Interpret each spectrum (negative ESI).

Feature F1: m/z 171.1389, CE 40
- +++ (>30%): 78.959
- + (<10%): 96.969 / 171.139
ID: Likely formula C10H20O2 ([M-H]-, ion C10H19O2-). Much of the strong signal is not assigned to this ion. The spectrum may be mixed. Retention time: 9.6 min.

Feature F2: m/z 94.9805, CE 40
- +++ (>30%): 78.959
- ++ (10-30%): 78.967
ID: Reads as inorganic or metal-containing ion. Retention time: 9.6 min.

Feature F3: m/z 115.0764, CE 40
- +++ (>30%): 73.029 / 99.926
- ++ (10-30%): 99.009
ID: Mass differences fit C3H6 to 73.029. The ion is C6H11O2-. Retention time: 9.6 min.

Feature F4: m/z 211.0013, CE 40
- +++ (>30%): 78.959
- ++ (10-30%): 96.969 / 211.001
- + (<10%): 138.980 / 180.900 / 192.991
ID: Reads as inorganic or metal-containing ion. Retention time: 9.5 min.

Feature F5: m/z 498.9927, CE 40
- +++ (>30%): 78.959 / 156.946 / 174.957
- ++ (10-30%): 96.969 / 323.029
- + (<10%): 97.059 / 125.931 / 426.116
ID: Reads as inorganic or metal-containing ion. Retention time: 9.6 min.

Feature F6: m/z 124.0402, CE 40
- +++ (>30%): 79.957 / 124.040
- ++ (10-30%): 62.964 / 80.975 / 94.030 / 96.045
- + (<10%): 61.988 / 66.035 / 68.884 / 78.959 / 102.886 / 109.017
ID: Mass differences fit CH2O to 94.030. The ion is C6H6NO2-. Possibly formed in the source. The spectrum may be mixed. Retention time: 9.6 min.

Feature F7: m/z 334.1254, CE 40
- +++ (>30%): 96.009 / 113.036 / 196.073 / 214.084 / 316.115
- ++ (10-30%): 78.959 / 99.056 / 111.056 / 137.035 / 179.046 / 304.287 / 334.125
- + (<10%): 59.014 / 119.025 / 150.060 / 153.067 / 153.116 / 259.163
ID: Mass differences fit H2O to 316.115. Peaks explained: 316.115 C12H18N3O7-, 196.073 C8H10N3O3-, 113.036 C4H5N2O2-, 96.009 C4H2NO2-. Tentatively Aspartylglycosamine, CC(=O)NC1C(NC(=O)CC(N)C(=O)O)OC(CO)C(O)C1O (C12H21N3O8, [M-H]-). Retention time: 9.6 min.
Chance of each structure for C12H21N3O8 [M-H]-: Aspartylglycosamine, CC(=O)NC1C(NC(=O)CC(N)C(=O)O)OC(CO)C(O)C1O 0.54 | CC(=O)NC1C(O)C(O)C(CO)OC1C(C(N)=O)C(N)C(=O)O 0.10 | CC(=O)C1(NC(=O)CC(N)C(=O)O)OC(CO)C(O)C(O)C1N 0.08 | none of these 0.28

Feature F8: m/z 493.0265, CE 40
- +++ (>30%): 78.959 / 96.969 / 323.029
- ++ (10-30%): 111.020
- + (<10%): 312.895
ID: Ranked ion formulas (unconfirmed): C12H19N2O15P2-, score 0.82. If right, neutral C12H20N2O15P2, [M-H]-. If C12H19N2O15P2-: peaks explained: 323.029 C9H12N2O9P-, 111.020 C4H3N2O2-, 96.969 H2O4P-, 78.959 O3P-. Retention time: 9.6 min.

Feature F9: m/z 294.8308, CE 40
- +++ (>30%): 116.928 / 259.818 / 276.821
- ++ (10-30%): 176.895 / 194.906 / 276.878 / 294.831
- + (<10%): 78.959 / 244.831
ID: Reads as inorganic or metal-containing ion. Retention time: 9.6 min.

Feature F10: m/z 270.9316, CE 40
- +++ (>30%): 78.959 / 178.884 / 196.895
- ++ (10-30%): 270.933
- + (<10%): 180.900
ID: Reads as inorganic or metal-containing ion. Retention time: 9.6 min.

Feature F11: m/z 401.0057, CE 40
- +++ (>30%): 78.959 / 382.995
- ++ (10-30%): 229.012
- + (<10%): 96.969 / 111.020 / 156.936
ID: Mass differences fit H2O to 382.995. Retention time: 9.6 min.

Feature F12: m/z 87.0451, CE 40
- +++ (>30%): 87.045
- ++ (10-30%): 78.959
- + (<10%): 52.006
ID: The ion is C4H7O2-. This ion alone may not settle the call. Retention time: 9.6 min.

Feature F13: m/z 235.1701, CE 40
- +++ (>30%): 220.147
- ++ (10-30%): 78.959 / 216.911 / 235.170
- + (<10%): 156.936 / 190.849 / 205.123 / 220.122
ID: Likely formula C15H24O2 ([M-H]-, ion C15H23O2-). A better scan would help confirm this. Retention time: 9.6 min.
Chance of each structure for C15H24O2 [M-H]-: 2,6-di-tert-butyl-4-methoxyphenol, COc1cc(C(C)(C)C)c(O)c(C(C)(C)C)c1 0.06 | 2,5-Di-tert-butyl-4-methoxyphenol, COc1cc(C(C)(C)C)c(O)cc1C(C)(C)C 0.06 | 2,3-dibutyl-4-methoxyphenol, CCCCc1c(O)ccc(OC)c1CCCC 0.04 | 2,5-dibutyl-4-methoxyphenol, CCCCc1cc(OC)c(CCCC)cc1O 0.03 | none of these 0.81

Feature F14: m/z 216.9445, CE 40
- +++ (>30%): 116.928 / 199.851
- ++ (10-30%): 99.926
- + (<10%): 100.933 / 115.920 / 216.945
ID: Reads as inorganic or metal-containing ion. The spectrum may be mixed. Retention time: 9.6 min.

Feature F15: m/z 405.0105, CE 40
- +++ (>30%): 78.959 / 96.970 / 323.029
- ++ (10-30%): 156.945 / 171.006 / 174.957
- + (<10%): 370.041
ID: Main product ions: 323.029 C9H12N2O9P-, 174.957 CH5O6P2-, 96.970 H2O4P-, 78.959 O3P-. Tentatively O=C1CCN(C2OC(COP(=O)(O)OP(=O)(O)O)C(O)C2O)C(=O)N1 (C9H16N2O12P2, [M-H]-). Retention time: 9.5 min.
Chance of each structure for C9H16N2O12P2 [M-H]-: O=C1CCN(C2OC(COP(=O)(O)OP(=O)(O)O)C(O)C2O)C(=O)N1 0.65 | none of these 0.35

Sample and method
MS platform: Thermo Q Exactive HF-X Orbitrap
Sample metadata: run type: pooled QC; method: data-dependent MS/MS, negative mode; material: Brain; chromatography: HILIC; SeQuant ZIC- pHILIC (150 x 2.1mm,5um)
Study: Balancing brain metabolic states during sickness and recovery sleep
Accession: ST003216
